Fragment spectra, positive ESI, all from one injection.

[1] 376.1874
86.096	43	C5H12N+
116.071	187	C5H10NO2+
117.077	23
136.075	88	C8H10NO+
229.152	22
233.129	999	C13H17N2O2+
234.131	118
261.124	612	C14H17N2O3+
262.127	77
279.134	234	C14H19N2O4+ (C5H7NO lost)
280.139	32
303.178	26
312.190	21
376.189	124	precursor
Assignment: [M+H]+ of C19H25N3O5; probably Pro-Tyr-Pro, O=C(NC(Cc1ccc(O)cc1)C(=O)N1CCCC1C(=O)O)C1CCCN1 or a near isomer. Retention 1.2 min.
Chance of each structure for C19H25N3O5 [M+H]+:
  Pro-Tyr-Pro, O=C(NC(Cc1ccc(O)cc1)C(=O)N1CCCC1C(=O)O)C1CCCN1: 0.73
  other: 0.27

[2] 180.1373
84.081	999	C5H10N+ (C6H8O lost)
85.040	122
85.089	107
86.098	272
87.101	77
93.071	54	C7H9+ (C4H9NO lost)
98.949	73
101.043	107
101.109	50
129.098	203
138.071	138
139.964	80
148.107	111
158.914	96
159.968	100
Assignment: Tentative composition C11H18NO+. A better scan would help confirm this. Retention 1.2 min.

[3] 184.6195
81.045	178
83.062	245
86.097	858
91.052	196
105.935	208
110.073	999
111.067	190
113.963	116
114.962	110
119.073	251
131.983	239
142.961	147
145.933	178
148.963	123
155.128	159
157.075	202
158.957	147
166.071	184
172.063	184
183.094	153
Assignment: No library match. Formula: undetermined. Retention 1.2 min.

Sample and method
Source given for the study: Homo sapiens
Acquired on: maXis
Sample metadata: method: C18 reverse phase, positive ESI, maXis Impact HD; strain: Paenisporosarcina sp. HGH0030; extract: SPE, 100% methanol elution; medium: brain heart infusion broth; setting: aerobic; material: culture supernatant
Project: HMP cultures full set
Keywords: bacteria, cultures, gut
